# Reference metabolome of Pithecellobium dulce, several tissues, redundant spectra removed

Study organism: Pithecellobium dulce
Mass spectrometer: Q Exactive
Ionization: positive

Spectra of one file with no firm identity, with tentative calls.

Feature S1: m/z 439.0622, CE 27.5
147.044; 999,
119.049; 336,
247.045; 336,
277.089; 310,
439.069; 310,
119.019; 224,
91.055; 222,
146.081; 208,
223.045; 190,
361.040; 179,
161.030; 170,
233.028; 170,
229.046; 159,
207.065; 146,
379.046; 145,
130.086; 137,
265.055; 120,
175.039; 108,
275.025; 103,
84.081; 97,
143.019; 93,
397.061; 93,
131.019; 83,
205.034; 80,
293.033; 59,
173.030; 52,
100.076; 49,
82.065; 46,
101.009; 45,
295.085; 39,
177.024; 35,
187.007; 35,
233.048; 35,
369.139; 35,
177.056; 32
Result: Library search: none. Tentative formulas, best first: C18H19N2O7S2+ 0.28. Low-mass fragments fit 146.081 C6H12NO3+, 130.086 C6H12NO2+, 91.055 C7H7+, 84.081 C5H10N+.

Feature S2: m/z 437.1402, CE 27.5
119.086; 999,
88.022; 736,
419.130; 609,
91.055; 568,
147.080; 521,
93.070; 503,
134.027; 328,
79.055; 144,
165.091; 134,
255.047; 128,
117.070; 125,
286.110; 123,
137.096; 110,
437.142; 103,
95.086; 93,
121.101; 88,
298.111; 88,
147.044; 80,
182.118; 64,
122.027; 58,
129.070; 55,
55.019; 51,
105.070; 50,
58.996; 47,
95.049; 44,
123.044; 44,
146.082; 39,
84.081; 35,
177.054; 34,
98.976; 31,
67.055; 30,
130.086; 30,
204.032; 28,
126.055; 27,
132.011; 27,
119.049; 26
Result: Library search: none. Tentative formulas, best first: C20H26ClN4O3S+ 0.17. Mass differences fit H2O to 419.130. Low-mass fragments fit 137.096 C9H13O+, 129.070 C10H9+, 121.101 C9H13+, 119.086 C9H11+, 117.070 C9H9+, 95.086 C7H11+, 93.070 C7H9+, 91.055 C7H7+, 79.055 C6H7+.

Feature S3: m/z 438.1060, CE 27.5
188.037; 999 "C7H10NO3S+",
262.074; 637 "C10H16NO5S+ (loss of C6H8O6)",
85.029; 85 "C4H5O2+",
244.063; 71 "C10H14NO4S+ (loss of C6H10O7)",
189.032; 70,
84.045; 69 "C4H6NO+",
170.027; 69 "C7H8NO2S+",
438.100; 68,
86.990; 46 "C3H3OS+",
141.018; 45 "C6H5O4+",
112.022; 39,
215.048; 36,
73.029; 31,
85.011; 31,
95.013; 28,
291.100; 28,
130.050; 25,
86.006; 24,
113.023; 24,
71.013; 22,
143.027; 22
Result: Best ion formula, uncertain: C16H24NO11S+.

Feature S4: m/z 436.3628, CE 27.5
71.086; 999 "C5H11+",
57.071; 995 "C4H9+",
85.102; 906 "C6H13+",
59.050; 555 "C3H7O+",
87.045; 306 "C4H7O2+",
199.206; 244 "C13H27O+",
257.247; 229 "C16H33O2+ (loss of C7H17NO4)",
117.091; 181 "C6H13O2+",
99.117; 108 "C7H15+",
141.164; 95 "C10H21+",
391.341; 69 "C22H47O5+ (loss of CH3NO)",
419.253; 51,
69.070; 49 "C5H9+",
83.086; 43 "C6H11+",
81.070; 38,
55.055; 33,
304.053; 32,
57.034; 30,
419.334; 30,
83.050; 29,
101.096; 26,
109.101; 23,
67.055; 20
Result: Ion C23H50NO6+, likely [M+NH4]+ of C23H46O6; structure open.

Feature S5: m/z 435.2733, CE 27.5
147.044; 999 "C9H7O2+",
303.049; 732,
119.049; 218 "C8H7O+",
69.071; 212 "C5H9+",
81.070; 172 "C6H9+",
235.205; 161 "C16H27O+",
217.195; 148 "C16H25+",
95.086; 146 "C7H11+",
97.102; 140 "C7H13+",
253.216; 137 "C16H29O2+ (loss of C9H10O4)",
91.055; 132 "C7H7+",
83.086; 112 "C6H11+",
67.055; 109 "C5H7+",
93.070; 82 "C7H9+",
55.055; 80 "C4H7+",
135.117; 75 "C10H15+",
133.101; 70 "C10H13+",
121.101; 69 "C9H13+",
109.101; 67 "C8H13+",
304.053; 63,
165.054; 62 "C9H9O3+",
111.117; 60 "C8H15+",
119.086; 56 "C9H11+",
107.086; 50 "C8H11+",
147.117; 50 "C11H15+",
161.132; 50 "C12H17+",
123.117; 49 "C9H15+",
73.029; 46 "C3H5O2+",
79.055; 46 "C6H7+",
105.070; 46 "C8H9+",
109.065; 41 "C7H9O+",
100.076; 40,
57.071; 37,
57.034; 36,
153.018; 35,
229.049; 34
Result: Ion C25H39O6+, likely [M+H]+ of C25H38O6; structure open.

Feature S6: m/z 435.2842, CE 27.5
130.086; 999 "C6H12NO2+",
84.081; 597 "C5H10N+",
303.049; 118,
137.059; 42 "C8H9O2+"
Result: Best ion formula, uncertain: C24H39N2O5+.

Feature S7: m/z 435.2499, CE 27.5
337.273; 999 "C21H37O3+ (loss of H3PO4)",
98.984; 526 "H4O4P+",
95.086; 418 "C7H11+",
67.055; 396 "C5H7+",
81.070; 390 "C6H9+",
263.237; 263 "C18H31O+ (loss of C3H9O6P)",
155.010; 242 "C3H8O5P+",
69.071; 223 "C5H9+",
303.050; 194,
55.055; 170 "C4H7+",
109.101; 168 "C8H13+",
245.226; 128 "C18H29+ (loss of C3H11O7P)",
79.055; 127 "C6H7+",
93.070; 123 "C7H9+",
83.086; 119 "C6H11+",
57.034; 107 "C3H5O+",
173.021; 87 "C3H10O6P+",
105.070; 76 "C8H9+",
121.101; 75 "C9H13+",
107.086; 74 "C8H11+",
91.055; 66 "C7H7+",
133.101; 65 "C10H13+",
97.102; 64 "C7H13+",
123.117; 61 "C9H15+",
119.086; 59 "C9H11+",
147.117; 44 "C11H15+",
97.065; 41 "C6H9O+",
161.132; 40 "C12H17+",
151.147; 37,
57.070; 36,
135.117; 35,
137.132; 34,
149.132; 34,
338.277; 31,
175.148; 24,
111.081; 22
Result: Tentatively the lipid LPA 18:2 (C21H39O7P, [M+H]+).

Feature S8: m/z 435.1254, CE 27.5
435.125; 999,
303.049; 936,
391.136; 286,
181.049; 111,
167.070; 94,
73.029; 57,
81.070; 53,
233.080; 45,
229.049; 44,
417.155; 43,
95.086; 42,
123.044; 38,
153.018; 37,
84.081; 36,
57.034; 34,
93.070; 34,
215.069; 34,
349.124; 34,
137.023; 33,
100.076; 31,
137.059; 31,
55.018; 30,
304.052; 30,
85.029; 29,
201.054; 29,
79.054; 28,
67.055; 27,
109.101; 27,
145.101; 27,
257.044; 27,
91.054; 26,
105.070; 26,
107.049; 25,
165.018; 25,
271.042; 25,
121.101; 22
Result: Best ion formula, uncertain: C19H24NaO10+.

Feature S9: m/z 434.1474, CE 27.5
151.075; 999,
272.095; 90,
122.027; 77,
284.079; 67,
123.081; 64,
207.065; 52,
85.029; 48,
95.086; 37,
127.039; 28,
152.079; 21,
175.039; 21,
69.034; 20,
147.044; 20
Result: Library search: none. Tentative formulas, best first: C18H28NO9S+ 0.85. Assuming C18H28NO9S+: fragment formulas: 284.079 C9H18NO7S+, 272.095 C12H18NO4S+, 207.065 C11H11O4+, 151.075 C9H11O2+, 123.081 C8H11O+, 85.029 C4H5O2+.

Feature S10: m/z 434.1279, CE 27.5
207.065; 999 "C11H11O4+",
175.039; 406 "C10H7O3+",
147.044; 260 "C9H7O2+",
119.049; 259 "C8H7O+",
127.039; 216 "C6H7O3+",
91.055; 196 "C7H7+",
128.042; 99,
70.066; 65,
119.086; 46 "C9H11+",
85.029; 35,
84.081; 33,
86.097; 33,
120.089; 31,
177.054; 30,
179.070; 25,
93.070; 23,
81.034; 22,
147.080; 21,
69.034; 20,
145.028; 20
Result: [M+NH4]+ of C17H20O12; best candidate, uncertain: 2-O-sinapoyl-glucaric acid, COc1cc(C=CC(=O)OC(C(=O)O)C(O)C(O)C(O)C(=O)O)cc(OC)c1O. Likely class: Organooxygen compounds.
Possible structures for C17H20O12 [M+NH4]+ (probability): 2-O-sinapoyl-glucaric acid, COc1cc(C=CC(=O)OC(C(=O)O)C(O)C(O)C(O)C(=O)O)cc(OC)c1O (0.53) | COc1cc(C=CC(=O)O)cc(OC)c1OC(=O)C(O)C(O)C(O)C(O)C(=O)O (0.05) | none of these (0.42)

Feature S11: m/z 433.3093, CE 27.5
85.065; 999 "C5H9O+",
59.050; 590 "C3H7O+",
119.086; 590 "C9H11+",
91.055; 375 "C7H7+",
151.112; 348 "C10H15O+",
105.070; 338 "C8H9+",
145.101; 301 "C11H13+",
93.070; 281 "C7H9+",
55.055; 269 "C4H7+",
157.101; 256 "C12H13+",
133.101; 251 "C10H13+",
137.096; 249 "C9H13O+",
121.101; 225 "C9H13+",
95.086; 221 "C7H11+",
125.096; 204 "C8H13O+",
107.086; 196 "C8H11+",
143.085; 191 "C11H11+",
81.070; 178 "C6H9+",
131.086; 168 "C10H11+",
159.117; 164 "C12H15+",
109.102; 159 "C8H13+",
183.117; 155 "C14H15+",
169.101; 150 "C13H13+",
117.070; 142 "C9H9+",
171.116; 139 "C13H15+",
142.077; 133 "C11H10+•",
209.132; 127,
79.055; 119 "C6H7+",
111.081; 115 "C7H11O+",
203.143; 110 "C14H19O+",
67.055; 102 "C5H7+",
109.065; 101 "C7H9O+",
156.093; 101 "C12H12+•",
185.132; 101 "C14H17+",
195.116; 92 "C15H15+",
123.080; 91 "C8H11O+"
Result: Best ion formula, uncertain: C30H41O2+. Likely class: Prenol lipids.
Possible structures for C30H42O3 [M+H-H2O]+ (probability): CC(C=CC=C(C)C=CC1=C(C)CC(O)CC1(C)C)=CC=CC=C(C)C=CC(=O)C(C)(C)O (0.06) | CC(C=CC=C(C)C=CC12OC1(C)CC(O)CC2(C)C)=CC=CC=C(C)C=CC=C(C)CO (in silico) (0.05) | none of these (0.89)

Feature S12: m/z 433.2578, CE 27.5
147.044; 999 "C9H7O2+",
95.086; 301 "C7H11+",
81.070; 274 "C6H9+",
165.054; 270 "C9H9O3+",
119.049; 261 "C8H7O+",
67.055; 244 "C5H7+",
251.200; 202 "C16H27O2+ (loss of C9H10O4)",
109.101; 186 "C8H13+",
91.055; 150 "C7H7+",
215.179; 127 "C16H23+",
133.101; 84 "C10H13+",
93.070; 78 "C7H9+",
233.190; 75 "C16H25O+",
121.101; 74 "C9H13+",
123.117; 70 "C9H15+",
79.055; 68 "C6H7+",
135.117; 68 "C10H15+",
83.086; 62 "C6H11+",
107.086; 62 "C8H11+",
151.112; 59 "C10H15O+",
55.055; 53 "C4H7+",
287.055; 52,
105.070; 48 "C8H9+",
137.132; 40 "C10H17+",
149.132; 40 "C11H17+",
148.047; 34,
119.086; 33,
69.071; 30,
195.138; 30,
137.096; 29,
145.101; 29,
159.117; 29,
207.066; 29,
97.102; 27,
97.065; 23,
111.081; 22
Result: Ion C25H37O6+, likely [M+H]+ of C25H36O6; structure open.

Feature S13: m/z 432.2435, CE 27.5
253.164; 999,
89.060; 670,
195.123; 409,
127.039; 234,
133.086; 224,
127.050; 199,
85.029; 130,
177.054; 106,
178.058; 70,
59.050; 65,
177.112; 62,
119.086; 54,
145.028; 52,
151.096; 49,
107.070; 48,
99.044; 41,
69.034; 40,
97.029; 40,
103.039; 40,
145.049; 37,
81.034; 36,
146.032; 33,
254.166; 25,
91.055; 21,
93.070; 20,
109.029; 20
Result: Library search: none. Tentative formulas, best first: C17H38NO11+ 0.50. Top candidate: [M+NH4]+ of C17H34O11. Assuming C17H38NO11+: peaks explained: 253.164 C11H25O6+, 195.123 C8H19O5+, 177.112 C8H17O4+, 177.054 C10H9O3+, 151.096 C6H15O4+, 145.028 C9H5O2+, 133.086 C6H13O3+, 127.039 C6H7O3+, 119.086 C9H11+, 107.070 C4H11O3+, 103.039 C4H7O3+, 99.044 C5H7O2+, 97.029 C5H5O2+, 89.060 C4H9O2+, 85.029 C4H5O2+, 69.034 C4H5O+, 59.050 C3H7O+.

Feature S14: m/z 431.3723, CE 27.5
413.362; 999 "C25H49O4+ (loss of H2O)",
69.071; 654 "C5H9+",
83.086; 402 "C6H11+",
81.071; 387 "C6H9+",
57.071; 376 "C4H9+",
55.055; 373 "C4H7+",
71.086; 335 "C5H11+",
95.086; 314 "C7H11+",
97.101; 275 "C7H13+",
85.101; 252 "C6H13+",
67.055; 212 "C5H7+",
107.086; 211 "C8H11+",
79.055; 188 "C6H7+",
321.316; 173 "C22H41O+ (loss of C3H10O4)",
109.101; 163 "C8H13+",
93.070; 156 "C7H9+",
121.101; 145 "C9H13+",
395.352; 128 "C25H47O3+ (loss of 2 H2O)",
149.132; 123 "C11H17+",
135.117; 100 "C10H15+",
57.034; 93 "C3H5O+",
167.143; 92 "C11H19O+",
163.147; 89 "C12H19+",
153.127; 82 "C10H17O+",
303.304; 81,
111.117; 78 "C8H15+",
123.117; 74 "C9H15+",
97.065; 69 "C6H9O+",
139.112; 68 "C9H15O+",
125.096; 65 "C8H13O+",
71.050; 58,
145.100; 58,
169.026; 58,
179.856; 58,
157.121; 54,
141.877; 49
Result: Tentatively the lipid MG 22:0;O (C25H50O5, [M+H]+).

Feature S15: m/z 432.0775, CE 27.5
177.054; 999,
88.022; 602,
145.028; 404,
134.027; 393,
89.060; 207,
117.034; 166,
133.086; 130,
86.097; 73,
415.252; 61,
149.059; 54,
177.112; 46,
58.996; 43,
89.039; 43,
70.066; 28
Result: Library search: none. Tentative formulas, best first: C20H19ClN3O4S+ 0.45. Low-mass fragments fit 133.086 C6H13O3+, 89.060 C4H9O2+, 86.097 C5H12N+.
